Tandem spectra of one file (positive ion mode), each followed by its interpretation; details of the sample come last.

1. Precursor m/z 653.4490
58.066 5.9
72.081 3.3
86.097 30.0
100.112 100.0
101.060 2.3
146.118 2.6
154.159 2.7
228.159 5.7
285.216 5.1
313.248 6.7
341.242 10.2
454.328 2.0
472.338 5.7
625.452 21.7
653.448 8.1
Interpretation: [M+H]+ of C34H60N4O8; a weak lead is Sporidesmolide II, CCC(C)C1N=C(O)C(C(C)C)OC(=O)C(CC(C)C)N(C)C(=O)C(C(C)C)N=C(O)C(C(C)C)OC(=O)C(CC(C)C)N=C1O or something close to it. Likely class: Peptidomimetics. Estimated probability 0.62. Observed at 464 s.
Chance of each structure for C34H60N4O8 [M+H]+: Sporidesmolide II, CCC(C)C1N=C(O)C(C(C)C)OC(=O)C(CC(C)C)N(C)C(=O)C(C(C)C)N=C(O)C(C(C)C)OC(=O)C(CC(C)C)N=C1O, p=0.62; CC(C)CC1NC(=O)C(C(C)C)NC(=O)C(C(C)C)OC(=O)C(CC(C)C)N(C)C(=O)C(C(C)C)NC(=O)C(CC(C)C)OC1=O, p=0.08; not listed, p=0.30
Peak assignments: m/z 58.066 C3H8N+; m/z 86.097 C5H12N+; m/z 100.112 C6H14N+; m/z 228.159 C12H22NO3+; m/z 285.216 C15H29N2O3+; m/z 313.248 C17H33N2O3+; m/z 341.242 C18H33N2O4+; m/z 472.338 C24H46N3O6+; m/z 625.452 C33H61N4O7+ (loss of CO); m/z 653.448 C34H61N4O8+ (precursor)

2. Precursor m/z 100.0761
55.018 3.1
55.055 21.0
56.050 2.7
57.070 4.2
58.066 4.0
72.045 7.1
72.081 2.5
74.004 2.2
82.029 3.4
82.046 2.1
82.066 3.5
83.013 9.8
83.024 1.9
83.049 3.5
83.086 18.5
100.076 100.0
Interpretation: C5H10NO+; most likely C5H9NO as [M+H]+. No structure assigned. Estimated probability 0.71. Observed at 465 s.
Peak assignments: m/z 55.018 C3H3O+ (loss of C2H7N); m/z 55.055 C4H7+ (loss of CH3NO); m/z 56.050 C3H6N+ (loss of C2H4O); m/z 57.070 C4H9+ (loss of HNCO); m/z 58.066 C3H8N+ (loss of C2H2O); m/z 72.045 C3H6NO+ (loss of C2H4); m/z 72.081 C4H10N+ (loss of CO); m/z 82.066 C5H8N+ (loss of H2O); m/z 83.049 C5H7O+ (loss of NH3); m/z 100.076 C5H10NO+ (precursor)

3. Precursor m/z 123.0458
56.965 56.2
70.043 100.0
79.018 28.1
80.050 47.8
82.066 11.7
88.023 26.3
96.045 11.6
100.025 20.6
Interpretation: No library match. Formula: undetermined. By mass alone: 79.018 C5H3O+. Observed at 468 s.

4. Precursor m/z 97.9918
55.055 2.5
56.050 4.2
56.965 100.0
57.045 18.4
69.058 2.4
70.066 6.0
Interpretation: Likely inorganic or metal-containing ion. This scan alone may not settle the call. Estimated probability 0.78. Observed at 470 s.

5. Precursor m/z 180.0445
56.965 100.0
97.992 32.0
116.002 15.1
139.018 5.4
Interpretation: Reads as calcium adduct ion (CaC6H10N3O+). Estimated probability 0.90. Observed at 471 s.

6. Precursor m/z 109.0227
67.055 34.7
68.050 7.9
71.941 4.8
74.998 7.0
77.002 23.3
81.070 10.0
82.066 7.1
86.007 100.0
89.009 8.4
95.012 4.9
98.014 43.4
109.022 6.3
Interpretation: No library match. Formula: undetermined. Observed at 471 s.

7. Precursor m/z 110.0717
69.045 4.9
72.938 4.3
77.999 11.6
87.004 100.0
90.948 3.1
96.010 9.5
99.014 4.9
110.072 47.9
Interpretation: C5H8N3+; most likely C5H7N3 as [M+H]+. No structure assigned. Some main peaks are unassigned, so the spectrum may be mixed. Observed at 472 s.

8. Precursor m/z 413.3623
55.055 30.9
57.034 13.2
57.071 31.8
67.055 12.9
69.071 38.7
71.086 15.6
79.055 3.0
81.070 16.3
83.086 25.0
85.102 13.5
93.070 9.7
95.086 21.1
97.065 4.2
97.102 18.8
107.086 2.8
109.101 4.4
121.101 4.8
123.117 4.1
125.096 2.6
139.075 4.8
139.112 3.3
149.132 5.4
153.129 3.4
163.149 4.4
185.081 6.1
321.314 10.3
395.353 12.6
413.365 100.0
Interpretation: Composition C25H49O4+; not identified further. Estimated probability 1.00. Observed at 472 s.
Peak assignments: m/z 55.055 C4H7+; m/z 57.034 C3H5O+; m/z 57.071 C4H9+; m/z 67.055 C5H7+; m/z 69.071 C5H9+; m/z 71.086 C5H11+; m/z 79.055 C6H7+; m/z 81.070 C6H9+; m/z 83.086 C6H11+; m/z 85.102 C6H13+; m/z 93.070 C7H9+; m/z 95.086 C7H11+; m/z 97.065 C6H9O+; m/z 97.102 C7H13+; m/z 107.086 C8H11+; m/z 109.101 C8H13+; m/z 121.101 C9H13+; m/z 123.117 C9H15+; m/z 125.096 C8H13O+; m/z 139.075 C8H11O2+; m/z 139.112 C9H15O+; m/z 149.132 C11H17+; m/z 153.129 C10H17O+; m/z 163.149 C12H19+; m/z 395.353 C25H47O3+ (loss of H2O); m/z 413.365 C25H49O4+ (precursor)

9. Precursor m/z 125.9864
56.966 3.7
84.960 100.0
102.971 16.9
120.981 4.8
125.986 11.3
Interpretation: Reads as calcium adduct ion (CaC3H4NO2+). Estimated probability 0.65. Observed at 473 s.

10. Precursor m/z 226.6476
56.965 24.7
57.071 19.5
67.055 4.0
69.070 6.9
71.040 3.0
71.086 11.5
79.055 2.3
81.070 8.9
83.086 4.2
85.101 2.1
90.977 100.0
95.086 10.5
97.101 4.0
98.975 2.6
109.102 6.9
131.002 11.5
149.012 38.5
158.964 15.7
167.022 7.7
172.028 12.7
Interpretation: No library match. Formula: undetermined. Observed at 473 s.

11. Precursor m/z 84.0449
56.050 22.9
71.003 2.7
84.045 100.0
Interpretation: C4H6NO+; most likely C4H5NO as [M+H]+. No structure assigned. Estimated probability 0.86. Observed at 474 s.
Peak assignments: m/z 56.050 C3H6N+ (loss of CO); m/z 84.045 C4H6NO+ (precursor)

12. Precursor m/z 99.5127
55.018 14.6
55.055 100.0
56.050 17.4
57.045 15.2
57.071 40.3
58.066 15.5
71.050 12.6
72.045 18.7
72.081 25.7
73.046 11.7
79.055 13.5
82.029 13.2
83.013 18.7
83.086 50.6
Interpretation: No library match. Formula: undetermined. Observed at 474 s.

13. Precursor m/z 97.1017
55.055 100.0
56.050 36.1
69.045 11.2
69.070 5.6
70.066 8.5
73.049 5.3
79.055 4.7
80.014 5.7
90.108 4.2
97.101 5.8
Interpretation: Composition C7H13+; not identified further. This scan alone may not settle the call. Estimated probability 0.97. Observed at 477 s.
Peak assignments: m/z 55.055 C4H7+ (loss of C3H6); m/z 69.070 C5H9+ (loss of C2H4); m/z 97.101 C7H13+ (precursor)

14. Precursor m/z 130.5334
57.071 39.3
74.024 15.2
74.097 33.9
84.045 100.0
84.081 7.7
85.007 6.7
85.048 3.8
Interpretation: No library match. Formula: undetermined. Observed at 478 s.

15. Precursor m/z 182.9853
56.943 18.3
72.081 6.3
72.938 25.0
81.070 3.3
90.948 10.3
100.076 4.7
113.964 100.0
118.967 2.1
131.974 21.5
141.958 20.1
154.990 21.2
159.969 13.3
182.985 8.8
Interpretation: Likely inorganic or metal-containing ion. Estimated probability 0.80. Observed at 479 s.

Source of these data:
Instrument: Q Exactive Plus
Extract: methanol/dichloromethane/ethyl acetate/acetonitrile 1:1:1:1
Material: backyard soil
Setting: city: Oak Ridge
Method: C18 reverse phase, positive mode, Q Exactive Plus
State: TN
Project: Universtiy of Oklahoma USA soils 2019
